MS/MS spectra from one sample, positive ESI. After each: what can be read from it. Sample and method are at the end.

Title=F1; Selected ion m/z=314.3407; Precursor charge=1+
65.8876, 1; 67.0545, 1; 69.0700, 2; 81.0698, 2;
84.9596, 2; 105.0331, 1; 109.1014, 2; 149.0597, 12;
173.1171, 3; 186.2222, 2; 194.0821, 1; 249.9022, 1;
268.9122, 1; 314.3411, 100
Low-mass fragments fit 109.1014 C8H13+, 81.0698 C6H9+, 69.0700 C5H9+, 67.0545 C5H7+. No confident formula. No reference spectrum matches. tR 5.2 min.

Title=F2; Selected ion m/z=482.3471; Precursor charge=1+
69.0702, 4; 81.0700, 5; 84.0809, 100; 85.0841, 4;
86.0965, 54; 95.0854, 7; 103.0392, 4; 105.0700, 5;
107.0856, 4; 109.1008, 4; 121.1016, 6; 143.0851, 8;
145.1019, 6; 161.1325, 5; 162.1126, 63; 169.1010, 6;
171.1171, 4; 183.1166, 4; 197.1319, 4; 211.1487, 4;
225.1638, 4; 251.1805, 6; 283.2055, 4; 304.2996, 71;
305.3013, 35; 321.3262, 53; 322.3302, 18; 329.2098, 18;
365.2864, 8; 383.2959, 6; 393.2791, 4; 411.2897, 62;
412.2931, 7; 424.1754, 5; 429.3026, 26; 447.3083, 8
Ion formula C27H48NO6+; adduct and structure open. Likely class: Steroids and steroid derivatives. This scan alone may not settle the call. (p = 0.94). tR 4.9 min.
Annotated peaks: 411.2897 C27H39O3+ (H9NO3 lost); 393.2791 C27H37O2+ (H11NO4 lost); 383.2959 C26H39O2+ (CH9NO4 lost); 304.2996 C21H38N+; 251.1805 C19H23+; 225.1638 C17H21+; 211.1487 C16H19+; 197.1319 C15H17+; 183.1166 C14H15+; 171.1171 C13H15+; 169.1010 C13H13+; 162.1126 C7H16NO3+; 161.1325 C12H17+; 145.1019 C11H13+; 143.0851 C11H11+; 121.1016 C9H13+; 109.1008 C8H13+; 107.0856 C8H11+; 105.0700 C8H9+; 103.0392 C4H7O3+; 95.0854 C7H11+; 81.0700 C6H9+; 69.0702 C5H9+

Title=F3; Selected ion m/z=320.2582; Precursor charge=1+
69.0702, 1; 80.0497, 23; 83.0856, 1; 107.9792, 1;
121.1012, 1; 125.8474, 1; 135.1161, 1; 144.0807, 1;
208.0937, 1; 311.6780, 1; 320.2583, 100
C20H34NO2+; most likely C20H34NO2 as [M]+. No structure assigned. (p = 0.73). tR 4.7 min.
Annotated peaks: 320.2583 C20H34NO2+ precursor; 144.0807 C10H10N+; 135.1161 C10H15+; 121.1012 C9H13+; 83.0856 C6H11+; 80.0497 C5H6N+
Structure candidates for C20H34NO2 [M]+, most likely first: 15-pyridin-1-ium-1-ylpentadecanoic acid, O=C(O)CCCCCCCCCCCCCC[n+]1ccccc1: 0.45; something else: 0.55

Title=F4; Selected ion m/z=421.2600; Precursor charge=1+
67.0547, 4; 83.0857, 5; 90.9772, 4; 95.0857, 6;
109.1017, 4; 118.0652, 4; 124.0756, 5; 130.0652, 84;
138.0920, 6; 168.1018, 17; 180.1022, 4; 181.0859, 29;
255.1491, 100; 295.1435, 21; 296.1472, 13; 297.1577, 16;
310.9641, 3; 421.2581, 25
Low-mass fragments fit 138.0920 C8H12NO+, 130.0652 C9H8N+, 124.0756 C7H10NO+, 95.0857 C7H11+, 83.0857 C6H11+. Often a marker: 130.0652 (indole methylene); isomers are possible. Candidate ion formulas, none certain: C25H33N4O2+ 0.32. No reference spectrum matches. tR 5.0 min.

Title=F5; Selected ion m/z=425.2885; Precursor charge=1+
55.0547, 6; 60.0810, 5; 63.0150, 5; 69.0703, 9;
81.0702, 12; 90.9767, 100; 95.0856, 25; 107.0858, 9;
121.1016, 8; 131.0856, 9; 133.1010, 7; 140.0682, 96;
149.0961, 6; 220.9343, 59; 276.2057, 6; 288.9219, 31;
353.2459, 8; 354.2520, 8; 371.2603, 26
Low-mass fragments fit 149.0961 C10H13O+, 133.1010 C10H13+, 131.0856 C10H11+, 121.1016 C9H13+, 107.0858 C8H11+, 95.0856 C7H11+, 81.0702 C6H9+, 69.0703 C5H9+, 60.0810 C3H10N+, 55.0547 C4H7+. No confident formula. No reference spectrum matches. tR 4.7 min.

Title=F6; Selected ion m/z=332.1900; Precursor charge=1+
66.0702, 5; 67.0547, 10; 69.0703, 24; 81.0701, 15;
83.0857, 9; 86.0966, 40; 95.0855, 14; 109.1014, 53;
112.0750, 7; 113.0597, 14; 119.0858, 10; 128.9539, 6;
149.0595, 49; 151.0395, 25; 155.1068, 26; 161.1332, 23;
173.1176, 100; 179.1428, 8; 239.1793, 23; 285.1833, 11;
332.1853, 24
Low-mass fragments fit 173.1176 C9H17O3+, 161.1332 C12H17+, 155.1068 C9H15O2+, 119.0858 C9H11+, 113.0597 C6H9O2+, 109.1014 C8H13+, 95.0855 C7H11+, 86.0966 C5H12N+, 83.0857 C6H11+, 81.0701 C6H9+, 69.0703 C5H9+, 67.0547 C5H7+. Often a marker: 86.0966 (leucine or isoleucine immonium); isomers are possible. Candidate ion formulas, none certain: C16H30NO4S+ 0.12. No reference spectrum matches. tR 5.1 min.

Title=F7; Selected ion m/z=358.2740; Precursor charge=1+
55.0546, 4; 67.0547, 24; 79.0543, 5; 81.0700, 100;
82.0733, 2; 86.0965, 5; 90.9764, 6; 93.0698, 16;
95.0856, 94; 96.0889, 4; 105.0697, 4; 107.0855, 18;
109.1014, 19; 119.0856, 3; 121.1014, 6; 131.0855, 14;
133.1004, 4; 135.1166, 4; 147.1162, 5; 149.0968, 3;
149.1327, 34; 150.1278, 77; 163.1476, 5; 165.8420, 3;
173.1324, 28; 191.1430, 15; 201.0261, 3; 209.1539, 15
Ion formula probably C23H36NO2+. (p = 0.68). tR 4.9 min.
Annotated peaks: 209.1539 C13H21O2+; 191.1430 C13H19O+; 173.1324 C13H17+; 163.1476 C12H19+; 150.1278 C10H16N+; 149.1327 C11H17+; 147.1162 C11H15+; 131.0855 C10H11+; 121.1014 C9H13+; 109.1014 C8H13+; 107.0855 C8H11+; 105.0697 C8H9+; 95.0856 C7H11+; 93.0698 C7H9+; 86.0965 C5H12N+; 81.0700 C6H9+; 79.0543 C6H7+; 67.0547 C5H7+

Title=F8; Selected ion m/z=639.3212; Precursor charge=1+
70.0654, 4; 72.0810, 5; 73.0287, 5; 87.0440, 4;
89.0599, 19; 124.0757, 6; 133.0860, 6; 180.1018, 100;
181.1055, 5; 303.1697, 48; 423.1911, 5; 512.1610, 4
Low-mass fragments fit 133.0860 C6H13O3+, 124.0757 C7H10NO+, 89.0599 C4H9O2+. Often a marker: 89.0599 (polyethylene glycol unit); isomers are possible. No confident formula. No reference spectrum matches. tR 4.9 min.

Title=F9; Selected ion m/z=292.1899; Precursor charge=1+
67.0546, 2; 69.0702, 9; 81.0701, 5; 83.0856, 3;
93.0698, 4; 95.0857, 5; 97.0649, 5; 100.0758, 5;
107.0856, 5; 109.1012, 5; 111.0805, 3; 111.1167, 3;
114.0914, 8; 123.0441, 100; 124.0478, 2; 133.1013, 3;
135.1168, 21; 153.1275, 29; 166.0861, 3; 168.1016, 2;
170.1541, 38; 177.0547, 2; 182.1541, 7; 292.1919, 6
[M+H]+ of C17H25NO3; best candidate, uncertain: N-[(3,4-dihydroxyphenyl)methyl]-8-methylnon-6-enamide, CC(C)C=CCCCCC(=O)NCc1ccc(O)c(O)c1. (p = 0.61). tR 5.0 min.
Annotated peaks: 292.1919 C17H26NO3+ precursor; 182.1541 C11H20NO+; 170.1541 C10H20NO+; 153.1275 C10H17O+; 135.1168 C10H15+; 123.0441 C7H7O2+; 114.0914 C6H12NO+; 109.1012 C8H13+; 107.0856 C8H11+; 100.0758 C5H10NO+; 97.0649 C6H9O+; 95.0857 C7H11+; 81.0701 C6H9+; 69.0702 C5H9+
Structure candidates for C17H25NO3 [M+H]+, most likely first: N-[(3,4-dihydroxyphenyl)methyl]-8-methylnon-6-enamide, CC(C)C=CCCCCC(=O)NCc1ccc(O)c(O)c1: 0.61; something else: 0.39

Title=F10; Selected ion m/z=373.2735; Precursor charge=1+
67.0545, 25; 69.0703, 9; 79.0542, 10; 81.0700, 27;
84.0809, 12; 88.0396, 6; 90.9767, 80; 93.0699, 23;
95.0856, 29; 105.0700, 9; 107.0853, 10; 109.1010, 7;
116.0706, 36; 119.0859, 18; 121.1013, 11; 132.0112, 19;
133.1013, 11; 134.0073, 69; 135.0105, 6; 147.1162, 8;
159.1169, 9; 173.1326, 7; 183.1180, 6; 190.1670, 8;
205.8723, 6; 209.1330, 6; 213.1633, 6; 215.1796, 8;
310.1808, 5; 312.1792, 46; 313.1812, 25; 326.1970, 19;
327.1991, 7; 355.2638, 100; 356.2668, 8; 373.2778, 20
Precursor loses H2O to 355.2638. Low-mass fragments fit 173.1326 C13H17+, 159.1169 C12H15+, 147.1162 C11H15+, 133.1013 C10H13+, 121.1013 C9H13+, 119.0859 C9H11+, 116.0706 C5H10NO2+, 109.1010 C8H13+, 107.0853 C8H11+, 105.0700 C8H9+, 95.0856 C7H11+, 93.0699 C7H9+, 88.0396 C3H6NO2+, 84.0809 C5H10N+, 81.0700 C6H9+, 79.0542 C6H7+, 69.0703 C5H9+, 67.0545 C5H7+. No confident formula. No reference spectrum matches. tR 4.9 min.

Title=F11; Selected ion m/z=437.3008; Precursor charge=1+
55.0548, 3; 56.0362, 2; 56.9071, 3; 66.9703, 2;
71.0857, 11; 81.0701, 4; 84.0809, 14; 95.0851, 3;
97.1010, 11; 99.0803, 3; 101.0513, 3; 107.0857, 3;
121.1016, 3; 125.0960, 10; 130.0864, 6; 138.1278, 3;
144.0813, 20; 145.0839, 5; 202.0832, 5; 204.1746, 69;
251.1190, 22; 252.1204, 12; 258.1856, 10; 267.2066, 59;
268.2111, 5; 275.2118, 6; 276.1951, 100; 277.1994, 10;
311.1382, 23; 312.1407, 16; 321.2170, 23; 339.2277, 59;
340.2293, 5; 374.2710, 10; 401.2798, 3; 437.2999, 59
Ion formula probably C24H41N2O5+. (p = 0.64). tR 4.9 min.
Annotated peaks: 437.2999 C24H41N2O5+ precursor; 339.2277 C18H31N2O4+ (C6H10O lost); 321.2170 C18H29N2O3+; 276.1951 C17H26NO2+; 275.2118 C17H27N2O+; 267.2066 C15H27N2O2+; 258.1856 C17H24NO+; 204.1746 C14H22N+; 144.0813 C10H10N+; 130.0864 C6H12NO2+; 125.0960 C8H13O+; 97.1010 C7H13+; 84.0809 C5H10N+; 71.0857 C5H11+

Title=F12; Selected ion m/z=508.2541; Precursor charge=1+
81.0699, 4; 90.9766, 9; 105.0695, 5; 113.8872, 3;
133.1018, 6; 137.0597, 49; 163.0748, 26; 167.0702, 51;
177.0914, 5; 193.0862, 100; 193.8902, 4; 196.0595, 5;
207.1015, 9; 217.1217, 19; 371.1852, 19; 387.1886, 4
[M+NH4]+ of C26H34O9; best candidate, uncertain: COc1cc(CCC(CC(CCc2cc(OC)c(O)c(OC)c2)OC(C)=O)OC(C)=O)ccc1O. Likely class: Diarylheptanoids. (p = 0.53). tR 5.1 min.
Annotated peaks: 371.1852 C22H27O5+; 217.1217 C14H17O2+; 207.1015 C12H15O3+; 196.0595 C9H10NO4+; 193.0862 C11H13O3+; 177.0914 C11H13O2+; 167.0702 C9H11O3+; 163.0748 C10H11O2+; 137.0597 C8H9O2+; 133.1018 C10H13+; 105.0695 C8H9+; 81.0699 C6H9+
Structure candidates for C26H34O9 [M+NH4]+, most likely first: COc1cc(CCC(CC(CCc2cc(OC)c(O)c(OC)c2)OC(C)=O)OC(C)=O)ccc1O: 0.53; something else: 0.47

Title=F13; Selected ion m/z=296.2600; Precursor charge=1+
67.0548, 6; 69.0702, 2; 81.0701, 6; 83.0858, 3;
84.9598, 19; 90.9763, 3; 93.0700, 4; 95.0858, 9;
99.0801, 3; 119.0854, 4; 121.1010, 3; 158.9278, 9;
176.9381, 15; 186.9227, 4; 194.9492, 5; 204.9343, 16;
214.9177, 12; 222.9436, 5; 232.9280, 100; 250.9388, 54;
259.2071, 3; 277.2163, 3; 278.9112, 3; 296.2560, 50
Low-mass fragments fit 95.0858 C7H11+, 81.0701 C6H9+, 67.0548 C5H7+. No confident formula. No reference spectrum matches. tR 5.0 min.

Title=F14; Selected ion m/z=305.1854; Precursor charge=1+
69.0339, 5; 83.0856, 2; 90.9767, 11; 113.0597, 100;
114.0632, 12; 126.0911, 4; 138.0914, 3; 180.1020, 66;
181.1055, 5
Candidate ion formulas, none certain: C17H25N2O3+ 0.70. Top candidate: [M+H]+ of C17H24N2O3. If C17H25N2O3+: main product ions: 180.1020 C10H14NO2+, 126.0911 C7H12NO+, 113.0597 C6H9O2+, 69.0339 C4H5O+. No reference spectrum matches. tR 4.9 min.

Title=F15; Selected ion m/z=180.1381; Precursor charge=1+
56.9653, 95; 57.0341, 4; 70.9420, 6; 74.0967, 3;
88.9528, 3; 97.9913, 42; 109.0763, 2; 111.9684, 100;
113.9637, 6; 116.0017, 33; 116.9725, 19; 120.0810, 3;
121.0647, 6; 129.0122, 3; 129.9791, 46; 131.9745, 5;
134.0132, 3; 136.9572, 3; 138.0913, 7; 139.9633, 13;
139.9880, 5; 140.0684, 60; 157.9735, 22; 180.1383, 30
Ion formula probably C11H18NO+. The call may need more than this one scan. Some main peaks are unassigned, so the spectrum may be mixed. tR 5.0 min.

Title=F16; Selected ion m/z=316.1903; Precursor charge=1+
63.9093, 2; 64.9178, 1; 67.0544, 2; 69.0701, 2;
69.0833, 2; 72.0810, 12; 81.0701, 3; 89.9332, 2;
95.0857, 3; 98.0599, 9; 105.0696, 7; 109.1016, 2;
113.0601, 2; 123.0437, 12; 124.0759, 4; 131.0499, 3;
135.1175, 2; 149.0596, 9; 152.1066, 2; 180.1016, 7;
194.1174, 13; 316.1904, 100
C19H26NO3+; most likely C19H25NO3 as [M+H]+. No structure assigned. (p = 0.71). tR 4.8 min.
Annotated peaks: 316.1904 C19H26NO3+ precursor; 194.1174 C11H16NO2+; 180.1016 C10H14NO2+; 152.1066 C9H14NO+; 149.0596 C9H9O2+; 135.1175 C10H15+; 131.0499 C9H7O+; 124.0759 C7H10NO+; 123.0437 C7H7O2+; 113.0601 C6H9O2+; 109.1016 C8H13+; 105.0696 C8H9+; 98.0599 C5H8NO+; 95.0857 C7H11+; 81.0701 C6H9+; 72.0810 C4H10N+; 69.0701 C5H9+; 67.0544 C5H7+
Structure candidates for C19H25NO3 [M+H]+, most likely first: O=C(C=CCCCCC=Cc1ccc(O)c(O)c1)N1CCCC1 (in silico): 0.17; something else: 0.83

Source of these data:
Source: Homo sapiens
Mass spectrometer: Q Exactive
Preparation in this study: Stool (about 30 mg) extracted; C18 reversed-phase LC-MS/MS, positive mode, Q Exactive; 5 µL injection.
This injection: material: feces; clinical group: inflammatory bowel disease; method: C18 reversed-phase, positive mode, Q Exactive
Title: SEED - Hyperbaric
Tags: stool
